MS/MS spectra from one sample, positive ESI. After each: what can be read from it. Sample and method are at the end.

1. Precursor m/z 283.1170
119.0489 100 C8H7O+
177.0879 12
239.1748 12
199.1071 7
247.1686 7
181.0966 6
265.1788 5
137.0593 5 C8H9O2+
283.1134 4
111.0439 4
219.1738 3
109.1009 3
223.1683 3
129.0542 3
237.1845 3
102.0912 3
123.1165 3
137.0957 2
171.1488 2
91.0540 2
123.0802 2
155.1068 2
207.0987 2
155.1161 2
182.0805 1
265.1059 1
95.0854 1
265.1402 1
209.0787 1
229.1583 1
109.0647 1
111.0801 1
Call: C14H19O6+; most likely C14H18O6 as [M+H]+. No structure assigned. Estimated probability 0.79. RT 350 s.

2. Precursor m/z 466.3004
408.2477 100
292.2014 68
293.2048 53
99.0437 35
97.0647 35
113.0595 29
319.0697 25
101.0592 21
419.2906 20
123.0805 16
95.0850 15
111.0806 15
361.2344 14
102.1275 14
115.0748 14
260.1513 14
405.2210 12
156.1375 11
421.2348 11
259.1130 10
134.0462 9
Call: Low-mass fragments fit 123.0805 C8H11O+, 111.0806 C7H11O+, 102.1275 C6H16N+, 95.0850 C7H11+. RT 360 s.

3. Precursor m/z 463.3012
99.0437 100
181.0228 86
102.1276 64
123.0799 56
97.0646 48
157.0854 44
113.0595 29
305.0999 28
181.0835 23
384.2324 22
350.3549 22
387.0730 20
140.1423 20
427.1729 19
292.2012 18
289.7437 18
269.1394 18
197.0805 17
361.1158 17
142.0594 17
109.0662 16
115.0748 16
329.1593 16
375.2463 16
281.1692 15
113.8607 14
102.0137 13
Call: Tentative composition C25H44NaO6+. This spectrum alone may not be enough to confirm it. RT 366 s.

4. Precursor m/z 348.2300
348.2273 100 C19H30N3O3+ precursor
330.2173 16 C19H28N3O2+
292.2014 15 C16H26N3O2+
274.1543 8 C15H20N3O2+
265.1541 6 C14H21N2O3+
264.1702 4 C14H22N3O2+
209.1281 3 C11H17N2O2+
293.1855 2 C16H25N2O3+
264.1344 1 C13H18N3O3+
181.0969 1 C9H13N2O2+
247.1436 1 C14H19N2O2+
246.1595 1
275.1753 1
208.1444 1
Call: C19H30N3O3+; most likely C19H29N3O3 as [M+H]+. No structure assigned. Estimated probability 0.74. RT 370 s.

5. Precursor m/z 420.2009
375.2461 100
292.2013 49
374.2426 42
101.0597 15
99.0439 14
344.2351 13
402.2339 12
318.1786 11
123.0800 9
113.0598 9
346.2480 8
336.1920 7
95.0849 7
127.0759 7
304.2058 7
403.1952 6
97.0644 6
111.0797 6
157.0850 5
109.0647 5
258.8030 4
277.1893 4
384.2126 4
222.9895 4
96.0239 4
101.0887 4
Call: Low-mass fragments fit 127.0759 C7H11O2+, 113.0598 C6H9O2+, 101.0597 C5H9O2+, 95.0849 C7H11+. RT 371 s.

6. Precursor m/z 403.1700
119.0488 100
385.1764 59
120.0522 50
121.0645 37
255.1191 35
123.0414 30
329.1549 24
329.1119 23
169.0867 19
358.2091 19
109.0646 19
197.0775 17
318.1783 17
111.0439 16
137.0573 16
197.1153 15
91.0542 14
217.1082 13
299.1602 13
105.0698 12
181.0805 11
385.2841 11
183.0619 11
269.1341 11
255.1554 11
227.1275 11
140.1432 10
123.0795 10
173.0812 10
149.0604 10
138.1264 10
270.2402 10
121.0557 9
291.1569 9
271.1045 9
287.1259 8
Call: Low-mass fragments fit 169.0867 C9H13O3+, 140.1432 C9H18N+, 105.0698 C8H9+, 91.0542 C7H7+. RT 376 s.

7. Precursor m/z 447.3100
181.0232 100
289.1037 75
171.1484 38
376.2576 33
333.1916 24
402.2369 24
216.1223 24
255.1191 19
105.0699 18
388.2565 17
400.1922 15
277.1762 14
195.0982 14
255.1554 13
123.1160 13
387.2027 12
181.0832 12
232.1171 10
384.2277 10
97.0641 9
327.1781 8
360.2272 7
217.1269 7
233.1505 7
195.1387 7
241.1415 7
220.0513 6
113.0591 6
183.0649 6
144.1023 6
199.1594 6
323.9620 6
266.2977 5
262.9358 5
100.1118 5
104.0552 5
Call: Low-mass fragments fit 144.1023 C7H14NO2+, 123.1160 C9H15+, 105.0699 C8H9+, 100.1118 C6H14N+. RT 381 s.

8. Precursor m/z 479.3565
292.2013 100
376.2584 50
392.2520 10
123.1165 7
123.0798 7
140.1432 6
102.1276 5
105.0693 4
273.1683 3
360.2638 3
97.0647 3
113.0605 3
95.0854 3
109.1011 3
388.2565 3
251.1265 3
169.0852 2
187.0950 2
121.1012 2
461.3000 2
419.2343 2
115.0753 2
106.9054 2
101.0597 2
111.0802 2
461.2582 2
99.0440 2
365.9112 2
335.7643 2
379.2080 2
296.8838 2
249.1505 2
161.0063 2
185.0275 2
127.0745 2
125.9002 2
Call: Low-mass fragments fit 140.1432 C9H18N+, 123.1165 C9H15+. RT 383 s.

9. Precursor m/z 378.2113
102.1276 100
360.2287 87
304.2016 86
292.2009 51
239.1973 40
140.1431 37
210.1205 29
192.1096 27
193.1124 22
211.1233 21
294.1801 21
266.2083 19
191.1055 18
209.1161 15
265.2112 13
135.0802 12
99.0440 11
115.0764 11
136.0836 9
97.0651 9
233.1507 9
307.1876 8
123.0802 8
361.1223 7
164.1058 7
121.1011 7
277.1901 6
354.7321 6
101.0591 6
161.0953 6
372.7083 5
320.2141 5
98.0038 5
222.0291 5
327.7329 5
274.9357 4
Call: Tentative composition C17H32NO8+. This spectrum alone may not be enough to confirm it. RT 386 s.

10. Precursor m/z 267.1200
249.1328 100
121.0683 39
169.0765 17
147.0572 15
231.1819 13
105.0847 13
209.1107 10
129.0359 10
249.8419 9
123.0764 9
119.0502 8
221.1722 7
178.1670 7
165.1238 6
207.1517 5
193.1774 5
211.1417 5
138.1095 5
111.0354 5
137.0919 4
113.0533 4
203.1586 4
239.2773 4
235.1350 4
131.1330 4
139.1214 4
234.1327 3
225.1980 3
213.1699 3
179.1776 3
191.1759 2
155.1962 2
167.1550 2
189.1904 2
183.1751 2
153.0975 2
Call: Tentative composition C14H19O5+. This scan alone may not settle the call. Some main peaks are unassigned, so the spectrum may be mixed. RT 391 s.

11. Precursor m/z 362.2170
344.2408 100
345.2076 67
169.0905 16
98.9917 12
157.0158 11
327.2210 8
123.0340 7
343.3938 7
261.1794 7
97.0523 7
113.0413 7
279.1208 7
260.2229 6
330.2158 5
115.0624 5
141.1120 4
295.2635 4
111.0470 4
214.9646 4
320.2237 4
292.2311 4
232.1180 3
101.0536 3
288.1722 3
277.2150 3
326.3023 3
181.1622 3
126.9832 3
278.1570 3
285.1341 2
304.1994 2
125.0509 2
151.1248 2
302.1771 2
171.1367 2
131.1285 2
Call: Tentative composition C17H32NO7+. This scan alone may not settle the call. Some main peaks are unassigned, so the spectrum may be mixed. RT 394 s.

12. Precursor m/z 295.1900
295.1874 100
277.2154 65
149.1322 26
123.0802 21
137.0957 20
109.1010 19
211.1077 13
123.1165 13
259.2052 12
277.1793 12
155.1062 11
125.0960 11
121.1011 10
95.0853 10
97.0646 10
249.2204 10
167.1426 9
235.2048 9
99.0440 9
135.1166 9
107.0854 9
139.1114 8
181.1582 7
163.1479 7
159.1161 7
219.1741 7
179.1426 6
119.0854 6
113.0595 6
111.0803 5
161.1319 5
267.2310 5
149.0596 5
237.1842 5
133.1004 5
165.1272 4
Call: Losses from the precursor: H2O to 277.1793, C5H8O4 to 163.1479, C6H10O4 to 149.1322. Low-mass fragments fit 163.1479 C12H19+, 161.1319 C12H17+, 159.1161 C12H15+, 149.1322 C11H17+, 135.1166 C10H15+, 133.1004 C10H13+, 125.0960 C8H13O+, 123.1165 C9H15+, 121.1011 C9H13+, 119.0854 C9H11+, 109.1010 C8H13+, 107.0854 C8H11+, 95.0853 C7H11+. RT 402 s.

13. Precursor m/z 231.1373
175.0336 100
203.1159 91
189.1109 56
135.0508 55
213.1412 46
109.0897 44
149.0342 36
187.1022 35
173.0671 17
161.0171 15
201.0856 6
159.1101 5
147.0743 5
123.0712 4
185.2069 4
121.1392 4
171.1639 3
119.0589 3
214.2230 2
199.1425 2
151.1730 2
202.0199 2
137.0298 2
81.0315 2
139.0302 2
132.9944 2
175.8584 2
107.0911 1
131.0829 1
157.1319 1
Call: Composition C15H19O2+; not identified further. This scan alone may not settle the call. Some main peaks are unassigned, so the spectrum may be mixed. RT 411 s.

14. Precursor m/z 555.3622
555.3631 100 C29H51N2O8+ precursor
298.2008 63 C16H28NO4+
423.3207 33 C24H43N2O4+
216.1226 17 C10H18NO4+
166.1587 15 C11H20N+
140.1431 13 C9H18N+
341.2428 12 C18H33N2O4+
123.1166 6 C9H15+
416.2270 5 C20H34NO8+
242.1382 2
258.1698 2
202.1068 1
367.2585 1
110.0961 1
255.1587 1
159.0646 1
Call: C29H51N2O8+; most likely C29H50N2O8 as [M+H]+. No structure assigned. This scan alone may not settle the call. Estimated probability 0.83. RT 419 s.

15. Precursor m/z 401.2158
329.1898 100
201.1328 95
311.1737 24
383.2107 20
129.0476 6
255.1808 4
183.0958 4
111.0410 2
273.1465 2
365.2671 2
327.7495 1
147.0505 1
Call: Composition C20H33O8+; not identified further. This scan alone may not settle the call. Some main peaks are unassigned, so the spectrum may be mixed. RT 428 s.

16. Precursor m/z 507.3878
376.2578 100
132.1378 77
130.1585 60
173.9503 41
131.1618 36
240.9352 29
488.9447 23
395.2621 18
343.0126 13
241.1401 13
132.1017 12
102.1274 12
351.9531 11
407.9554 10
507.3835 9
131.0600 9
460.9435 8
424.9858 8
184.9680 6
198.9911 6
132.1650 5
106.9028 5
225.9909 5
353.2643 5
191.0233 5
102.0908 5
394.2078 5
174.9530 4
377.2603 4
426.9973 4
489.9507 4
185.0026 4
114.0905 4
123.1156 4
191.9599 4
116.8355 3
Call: Low-mass fragments fit 132.1378 C7H18NO+, 131.0600 C8H7N2+, 130.1585 C8H20N+, 102.1274 C6H16N+. RT 458 s.

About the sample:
Species: Homo sapiens
Instrument: LTQ Orbitrap Velos
Treatment: icMERS-CoV infection
Material: primary lung fibroblasts
Time: 48 h
Method: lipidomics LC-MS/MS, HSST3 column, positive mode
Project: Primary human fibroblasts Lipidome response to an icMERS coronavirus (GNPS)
